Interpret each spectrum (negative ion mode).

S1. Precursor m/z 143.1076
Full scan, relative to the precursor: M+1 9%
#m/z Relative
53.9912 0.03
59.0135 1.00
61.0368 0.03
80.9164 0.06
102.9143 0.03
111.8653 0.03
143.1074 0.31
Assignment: Ion C8H15O2-, likely [M-H]- of C8H16O2; structure open. (p = 0.81). RT 14.5 min. Energy setting: 35.
Ranked candidates for C8H16O2 [M-H]-: octanoate, CCCCCCCC(=O)O, p=5%; Hexyl acetate, CCCCCCOC(C)=O, p=5%; Valproic acid, CCCC(CCC)C(=O)O, p=4%; 3,5-dimethylhexanoic acid, CC(C)CC(C)CC(=O)O, p=3%; none of these, p=83%
Peaks: m/z 143.1074 precursor; m/z 59.0135 C2H3O2- loss of C6H12

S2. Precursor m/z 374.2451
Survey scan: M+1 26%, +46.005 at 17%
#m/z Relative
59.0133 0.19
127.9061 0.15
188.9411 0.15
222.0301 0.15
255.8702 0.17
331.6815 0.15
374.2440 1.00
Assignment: Tentative composition C21H32N3O3-. This ion alone may not settle the call. RT 14.5 min. Energy setting: 35.

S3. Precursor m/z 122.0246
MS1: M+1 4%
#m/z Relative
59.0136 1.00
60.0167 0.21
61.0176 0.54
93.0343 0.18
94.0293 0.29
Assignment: Ion C6H4NO2-, likely [M-H]- of C6H5NO2; structure open. RT 14.5 min. Energy setting: 35.

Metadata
Organism: Vibrio cholerae
Instrument: Thermo Fusion Orbitrap
Study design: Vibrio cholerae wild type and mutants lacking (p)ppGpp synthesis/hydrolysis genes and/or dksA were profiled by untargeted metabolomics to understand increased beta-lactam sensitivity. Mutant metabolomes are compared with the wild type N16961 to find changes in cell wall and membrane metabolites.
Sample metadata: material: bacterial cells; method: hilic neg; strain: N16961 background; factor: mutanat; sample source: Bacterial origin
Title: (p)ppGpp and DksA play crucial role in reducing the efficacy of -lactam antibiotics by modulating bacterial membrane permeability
